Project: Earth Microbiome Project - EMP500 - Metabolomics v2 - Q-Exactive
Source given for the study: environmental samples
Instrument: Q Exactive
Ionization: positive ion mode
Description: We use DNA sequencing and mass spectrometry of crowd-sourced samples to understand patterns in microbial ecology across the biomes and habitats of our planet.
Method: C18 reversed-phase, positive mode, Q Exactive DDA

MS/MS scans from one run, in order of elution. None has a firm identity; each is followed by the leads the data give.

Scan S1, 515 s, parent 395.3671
	mz 69.0702 intens 432 <C5H9+>
	mz 81.0700 intens 362 <C6H9+>
	mz 83.0856 intens 217 <C6H11+>
	mz 93.0698 intens 167 <C7H9+>
	mz 95.0855 intens 279 <C7H11+>
	mz 107.0854 intens 169 <C8H11+>
	mz 109.1013 intens 395 <C8H13+>
	mz 121.1010 intens 303
	mz 123.1166 intens 206 <C9H15+>
	mz 135.1168 intens 367
	mz 147.1166 intens 475 <C11H15+>
	mz 159.1167 intens 266 <C12H15+>
	mz 161.1326 intens 320 <C12H17+>
	mz 395.3676 intens 999 <C29H47+ precursor>
Result: C29H47+; most likely C29H50O2 as [M+H-2H2O]+. No structure assigned. Class: Steroids and steroid derivatives.

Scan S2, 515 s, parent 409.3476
	mz 57.0703 intens 401 <C4H9+>
	mz 69.0702 intens 404 <C5H9+>
	mz 71.0858 intens 559 <C5H11+>
	mz 81.0700 intens 342 <C6H9+>
	mz 83.0856 intens 267 <C6H11+>
	mz 95.0855 intens 766 <C7H11+>
	mz 109.1012 intens 648 <C8H13+>
	mz 111.0804 intens 402 <C7H11O+>
	mz 119.0854 intens 464 <C9H11+>
	mz 121.1012 intens 275
	mz 123.1169 intens 359 <C9H15+>
	mz 133.1011 intens 402
	mz 147.1167 intens 369 <C11H15+>
	mz 409.3461 intens 999 <C29H45O+ precursor>
Result: Ion formula probably C29H45O+. A better scan would help confirm this.
Chance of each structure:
Messagenin, CC(=O)C1CCC2(CO)CCC3(C)C(CCC4C5(C)CCC(O)C(C)(C)C5CCC43C)C12 as [M+H-2H2O]+ 0.11
CC1CCC2(C=O)CCC3(C)C(=CCC4C5(C)CCC(O)C(C)(C)C5CCC43C)C2C1 as [M+H-H2O]+ 0.05
CC1(C)CCC2(O)C(O)CC3(C)C(=CCC4C5(C)CCC(O)C(C)(C)C5CCC43C)C2C1 as [M+H-2H2O]+ 0.04
none of these 0.80

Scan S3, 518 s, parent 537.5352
	mz 281.2956 intens 287 <C18H37N2+>
	mz 282.2790 intens 999 <C18H36NO+>
	mz 299.3061 intens 195 <C18H39N2O+>
	mz 537.5320 intens 31 <C34H69N2O2+ precursor>
Result: [M+H]+ of C34H68N2O2; probably N-[2-(hexadecanoylamino)ethyl]hexadecanamide, CCCCCCCCCCCCCCCC(=O)NCCNC(=O)CCCCCCCCCCCCCCC or a near isomer. Class: Fatty Acyls.
Chance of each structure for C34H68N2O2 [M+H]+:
N-[2-(hexadecanoylamino)ethyl]hexadecanamide, CCCCCCCCCCCCCCCC(=O)NCCNC(=O)CCCCCCCCCCCCCCC 0.72
2-hexyl-N-[2-(2-hexyldecanoylamino)ethyl]decanamide, CCCCCCCCC(CCCCCC)C(=O)NCCNC(=O)C(CCCCCC)CCCCCCCC 0.04
none of these 0.24

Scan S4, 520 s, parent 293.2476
	mz 67.0546 intens 551 <C5H7+>
	mz 81.0700 intens 889 <C6H9+>
	mz 83.0856 intens 120 <C6H11+>
	mz 93.0699 intens 141 <C7H9+>
	mz 95.0855 intens 999 <C7H11+>
	mz 107.0855 intens 131 <C8H11+>
	mz 109.1012 intens 444 <C8H13+>
	mz 121.1013 intens 147
	mz 123.1166 intens 192 <C9H15+>
	mz 135.1169 intens 144
	mz 137.1324 intens 135 <C10H17+>
	mz 151.1117 intens 123 <C10H15O+>
	mz 177.1278 intens 127 <C12H17O+>
	mz 293.2471 intens 206 <C19H33O2+ precursor>
Result: Tentatively the lipid FA 18:3 methyl ester (C19H32O2, [M+H]+).

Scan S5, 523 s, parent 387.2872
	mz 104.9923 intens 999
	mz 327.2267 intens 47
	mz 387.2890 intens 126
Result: Composition C23H40NaO3+; not identified further. Another ion of the same compound would help confirm this. Some main peaks are unassigned, so the spectrum may be mixed.

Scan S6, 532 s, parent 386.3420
	mz 57.0703 intens 41 <C4H9+>
	mz 69.0702 intens 65 <C5H9+>
	mz 81.0699 intens 37
	mz 83.0857 intens 43 <C6H11+>
	mz 91.8682 intens 41
	mz 97.1012 intens 45 <C7H13+>
	mz 105.0699 intens 999 <C8H9+>
	mz 122.0963 intens 637 <C8H12N+>
	mz 148.0756 intens 54 <C9H10NO+>
	mz 386.3417 intens 696 <C26H44NO+ precursor>
Result: Tentatively the lipid FA 18:1 amide of phenethylamine (C26H43NO, [M+H]+).

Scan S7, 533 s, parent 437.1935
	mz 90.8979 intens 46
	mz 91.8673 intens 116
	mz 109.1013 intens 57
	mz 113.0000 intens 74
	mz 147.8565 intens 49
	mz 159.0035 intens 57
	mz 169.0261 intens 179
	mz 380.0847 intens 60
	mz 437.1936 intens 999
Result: C24H30NaO6+; most likely C24H30O6 as [M+Na]+. No structure assigned.

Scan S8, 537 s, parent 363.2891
	mz 67.0542 intens 55 <C5H7+>
	mz 90.9766 intens 323
	mz 95.0854 intens 134 <C7H11+>
	mz 97.0653 intens 60 <C6H9O+>
	mz 123.0804 intens 265 <C8H11O+>
	mz 133.1011 intens 63
	mz 158.9632 intens 112
	mz 164.8097 intens 61
	mz 179.1431 intens 380 <C12H19O+>
	mz 203.9768 intens 61
	mz 275.8806 intens 56
	mz 307.2266 intens 148 <C19H31O3+ (loss of C4H8)>
	mz 331.2642 intens 94 <C22H35O2+ (loss of CH4O)>
	mz 363.2895 intens 999 <C23H39O3+ precursor>
Result: Tentatively methyl 11-(3,4-dimethyl-5-pentylfuran-2-yl)undec-10-enoate, CCCCCc1oc(C=CCCCCCCCCC(=O)OC)c(C)c1C or a related isomer (C23H38O3, [M+H]+). A better scan would help confirm this.
Chance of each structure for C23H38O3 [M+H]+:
methyl 11-(3,4-dimethyl-5-pentylfuran-2-yl)undec-10-enoate, CCCCCc1oc(C=CCCCCCCCCC(=O)OC)c(C)c1C 0.64
none of these 0.36

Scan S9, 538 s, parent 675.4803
	mz 96.0182 intens 62
	mz 175.1092 intens 63 <C10H16NaO+>
	mz 209.1148 intens 394 <C10H18NaO3+>
	mz 219.1356 intens 49 <C12H20NaO2+>
	mz 233.1508 intens 67 <C13H22NaO2+>
	mz 261.1461 intens 999 <C14H22NaO3+>
	mz 265.1410 intens 459 <C13H22NaO4+>
	mz 275.1620 intens 68 <C15H24NaO3+>
	mz 331.2247 intens 86 <C19H32NaO3+>
	mz 332.2314 intens 50
	mz 333.2401 intens 117 <C19H34NaO3+>
	mz 365.2294 intens 97 <C19H34NaO5+>
	mz 489.3544 intens 63 <C28H50NaO5+>
	mz 675.4714 intens 47
Result: Ion formula probably C38H68NaO8+.

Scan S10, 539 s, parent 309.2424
	mz 67.0546 intens 401 <C5H7+>
	mz 69.0702 intens 256 <C5H9+>
	mz 71.0859 intens 555 <C5H11+>
	mz 79.0545 intens 297 <C6H7+>
	mz 81.0701 intens 460 <C6H9+>
	mz 93.0700 intens 515 <C7H9+>
	mz 95.0856 intens 253 <C7H11+>
	mz 99.0804 intens 569 <C6H11O+>
	mz 107.0855 intens 314 <C8H11+>
	mz 109.1012 intens 260 <C8H13+>
	mz 121.1011 intens 278
	mz 135.1167 intens 256
	mz 151.1116 intens 328 <C10H15O+>
	mz 277.2163 intens 999 <C18H29O2+ (loss of CH4O)>
Result: Tentatively the lipid FA 18:3;O methyl ester (C19H32O3, [M+H]+).

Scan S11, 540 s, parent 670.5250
	mz 67.0546 intens 674 <C5H7+>
	mz 69.0702 intens 203 <C5H9+>
	mz 79.0543 intens 242 <C6H7+>
	mz 81.0700 intens 999 <C6H9+>
	mz 93.0698 intens 344 <C7H9+>
	mz 95.0855 intens 773 <C7H11+>
	mz 107.0854 intens 234 <C8H11+>
	mz 109.1011 intens 451 <C8H13+>
	mz 119.0854 intens 185 <C9H11+>
	mz 121.1012 intens 184
	mz 123.1169 intens 281 <C9H15+>
	mz 135.1166 intens 209
	mz 277.2168 intens 182 <C18H29O2+>
	mz 293.2467 intens 325 <C19H33O2+>
Result: C38H72NO8+; most likely C38H68O8 as [M+NH4]+. No structure assigned.

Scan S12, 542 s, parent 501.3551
	mz 52.9043 intens 51
	mz 57.9591 intens 54
	mz 81.9316 intens 62
	mz 138.9314 intens 69
	mz 193.0485 intens 80
	mz 357.2769 intens 112 <C22H38NaO2+>
	mz 375.2870 intens 999 <C22H40NaO3+>
	mz 439.3525 intens 86
	mz 457.3635 intens 109
	mz 501.3547 intens 792 <C29H50NaO5+ precursor>
Result: Ion formula probably C29H50NaO5+. Another ion of the same compound would help confirm this.

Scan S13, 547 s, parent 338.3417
	mz 57.0704 intens 534 <C4H9+>
	mz 69.0702 intens 754 <C5H9+>
	mz 71.0858 intens 390 <C5H11+>
	mz 81.0700 intens 419 <C6H9+>
	mz 83.0856 intens 793 <C6H11+>
	mz 95.0855 intens 491 <C7H11+>
	mz 97.1012 intens 743 <C7H13+>
	mz 109.1012 intens 327 <C8H13+>
	mz 111.1168 intens 332 <C8H15+>
	mz 121.1012 intens 314
	mz 135.1166 intens 370
	mz 303.3047 intens 334 <C22H39+ (loss of H2O + NH3)>
	mz 321.3151 intens 406 <C22H41O+ (loss of NH3)>
	mz 338.3417 intens 999 <C22H44NO+ precursor>
Result: C22H44NO+; most likely C22H43NO as [M+H]+. No structure assigned. Class: Fatty Acyls.

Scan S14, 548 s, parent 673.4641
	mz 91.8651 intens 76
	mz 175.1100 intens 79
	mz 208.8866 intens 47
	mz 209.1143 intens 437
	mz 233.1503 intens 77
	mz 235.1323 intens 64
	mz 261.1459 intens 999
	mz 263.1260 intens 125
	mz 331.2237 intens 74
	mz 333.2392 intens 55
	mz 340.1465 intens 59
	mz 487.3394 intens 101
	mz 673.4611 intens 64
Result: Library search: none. Formula candidates: C38H66NaO8+, score 0.19.

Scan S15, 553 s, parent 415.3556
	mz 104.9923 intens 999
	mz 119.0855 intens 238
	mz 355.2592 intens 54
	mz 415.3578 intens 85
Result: Ion formula probably C28H47O2+. A better scan would help confirm this. Some main peaks are unassigned, so the spectrum may be mixed.

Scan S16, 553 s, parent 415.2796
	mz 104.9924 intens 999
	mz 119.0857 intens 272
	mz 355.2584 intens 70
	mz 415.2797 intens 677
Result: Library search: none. Formula candidates: C23H44O2PS+, score 0.28. Fragments with one fitting formula: 119.0857 C9H11+.

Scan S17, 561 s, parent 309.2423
	mz 67.0546 intens 444 <C5H7+>
	mz 71.0858 intens 676 <C5H11+>
	mz 79.0544 intens 293 <C6H7+>
	mz 81.0700 intens 460 <C6H9+>
	mz 93.0699 intens 484 <C7H9+>
	mz 95.0856 intens 317 <C7H11+>
	mz 97.1011 intens 340 <C7H13+>
	mz 99.0804 intens 602 <C6H11O+>
	mz 107.0855 intens 477 <C8H11+>
	mz 109.1012 intens 307 <C8H13+>
	mz 125.0961 intens 340 <C8H13O+>
	mz 135.1167 intens 293
	mz 151.1117 intens 441 <C10H15O+>
	mz 277.2162 intens 999 <C18H29O2+ (loss of CH4O)>
Result: Tentatively the lipid FA 18:3;O methyl ester (C19H32O3, [M+H]+).

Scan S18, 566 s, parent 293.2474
	mz 67.0545 intens 662 <C5H7+>
	mz 79.0544 intens 91 <C6H7+>
	mz 81.0699 intens 999 <C6H9+>
	mz 83.0855 intens 126 <C6H11+>
	mz 93.0697 intens 129 <C7H9+>
	mz 95.0854 intens 903 <C7H11+>
	mz 107.0855 intens 130 <C8H11+>
	mz 109.1011 intens 334 <C8H13+>
	mz 119.0852 intens 120 <C9H11+>
	mz 121.1003 intens 107
	mz 123.1168 intens 201 <C9H15+>
	mz 137.1320 intens 106 <C10H17+>
	mz 173.1323 intens 146
	mz 293.2471 intens 206 <C19H33O2+ precursor>
Result: Tentatively the lipid FA 18:3 methyl ester (C19H32O2, [M+H]+).

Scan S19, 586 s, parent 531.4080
	mz 57.0704 intens 284 <C4H9+>
	mz 69.0703 intens 50 <C5H9+>
	mz 71.0859 intens 296 <C5H11+>
	mz 73.0287 intens 244 <C3H5O2+>
	mz 77.0056 intens 74 <C2H5OS+>
	mz 85.1012 intens 164 <C6H13+>
	mz 97.1011 intens 93 <C7H13+>
	mz 105.0005 intens 999 <C3H5O2S+>
	mz 111.1170 intens 62 <C8H15+>
	mz 123.0108 intens 69 <C3H7O3S+>
	mz 149.8157 intens 46
	mz 255.8579 intens 49
	mz 323.6830 intens 50
Result: [M+H]+ of C30H58O5S; probably CCCCCCCCCCCCOC(=O)CCSCCC(=O)OCCCCCCC(O)CCCCC or a near isomer. Class: Carboxylic acids and derivatives.
Chance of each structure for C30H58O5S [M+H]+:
Didodecyl 3,3'-sulphinylbispropionate, CCCCCCCCCCCCOC(=O)CC[S+]([O-])CCC(=O)OCCCCCCCCCCCC 0.30
CCCCCCCCCCCCOC(=O)CCSCCC(=O)OCCCCCCC(O)CCCCC 0.05
CCCCCCCCCCCCOC(=O)CCSCC(O)C(=O)OCCCCCCCCCCCC 0.04
CC(C)CCCCCCCCCOC(=O)CC[S+]([O-])CCC(=O)OCCCCCCCCCC(C)C (in silico) 0.03
CCCCCCCCCCCCOC(=O)CCSCCC(=O)OCCCCCCCCCCCCO (in silico) 0.03
none of these 0.55

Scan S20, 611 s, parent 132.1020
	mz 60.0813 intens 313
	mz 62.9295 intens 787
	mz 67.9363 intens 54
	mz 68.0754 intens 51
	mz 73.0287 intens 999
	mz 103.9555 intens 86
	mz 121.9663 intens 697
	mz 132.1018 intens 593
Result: C6H14NO2+; most likely C6H14NO2 as [M]+. No structure assigned.

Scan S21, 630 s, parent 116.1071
	mz 61.1606 intens 54
	mz 74.0967 intens 999 <C4H12N+ (loss of C2H2O)>
	mz 93.4846 intens 57
	mz 107.1727 intens 62
	mz 116.1071 intens 967 <C6H14NO+ precursor>
Result: Composition C6H14NO+; not identified further. A better scan would help confirm this.

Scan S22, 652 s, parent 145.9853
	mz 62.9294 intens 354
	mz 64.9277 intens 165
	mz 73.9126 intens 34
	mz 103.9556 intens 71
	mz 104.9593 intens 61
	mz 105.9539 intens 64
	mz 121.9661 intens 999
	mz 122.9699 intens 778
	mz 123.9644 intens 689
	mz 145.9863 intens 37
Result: Likely inorganic or metal-containing ion.

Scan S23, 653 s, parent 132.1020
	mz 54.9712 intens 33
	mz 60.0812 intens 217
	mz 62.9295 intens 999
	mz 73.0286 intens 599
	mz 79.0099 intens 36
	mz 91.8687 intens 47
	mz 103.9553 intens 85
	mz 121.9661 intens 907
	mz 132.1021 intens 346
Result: C6H14NO2+; most likely C6H14NO2 as [M]+. No structure assigned. Some main peaks are unassigned, so the spectrum may be mixed.

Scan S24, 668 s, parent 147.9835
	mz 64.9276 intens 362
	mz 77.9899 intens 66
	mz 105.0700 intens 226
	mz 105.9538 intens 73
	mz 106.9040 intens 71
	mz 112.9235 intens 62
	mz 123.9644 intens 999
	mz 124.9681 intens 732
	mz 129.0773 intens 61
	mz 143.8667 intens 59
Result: Likely inorganic or metal-containing ion.

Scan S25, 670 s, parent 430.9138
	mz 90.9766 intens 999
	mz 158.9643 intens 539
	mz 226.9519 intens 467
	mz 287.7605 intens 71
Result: Reads as salt cluster ion (C6H6O12Na7+).

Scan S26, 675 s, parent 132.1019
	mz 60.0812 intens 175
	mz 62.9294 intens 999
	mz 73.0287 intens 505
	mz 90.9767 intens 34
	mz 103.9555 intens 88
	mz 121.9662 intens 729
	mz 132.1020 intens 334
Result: C6H14NO2+; most likely C6H14NO2 as [M]+. No structure assigned. Some main peaks are unassigned, so the spectrum may be mixed.

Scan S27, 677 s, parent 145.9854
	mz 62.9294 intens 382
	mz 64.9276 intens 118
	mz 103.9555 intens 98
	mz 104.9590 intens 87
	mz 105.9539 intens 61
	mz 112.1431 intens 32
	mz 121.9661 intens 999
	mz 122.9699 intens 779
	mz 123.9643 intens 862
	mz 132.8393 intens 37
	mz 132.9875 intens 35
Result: Likely inorganic or metal-containing ion.

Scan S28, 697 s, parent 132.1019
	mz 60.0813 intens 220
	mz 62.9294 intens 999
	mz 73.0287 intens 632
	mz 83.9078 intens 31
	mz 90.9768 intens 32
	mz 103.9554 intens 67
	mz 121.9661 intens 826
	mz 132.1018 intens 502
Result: C6H14NO2+; most likely C6H14NO2 as [M]+. No structure assigned. Some main peaks are unassigned, so the spectrum may be mixed.

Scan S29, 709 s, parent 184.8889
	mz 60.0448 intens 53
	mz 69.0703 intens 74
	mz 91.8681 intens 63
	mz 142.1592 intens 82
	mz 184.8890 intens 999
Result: Likely inorganic or metal-containing ion. A better scan would help confirm this.
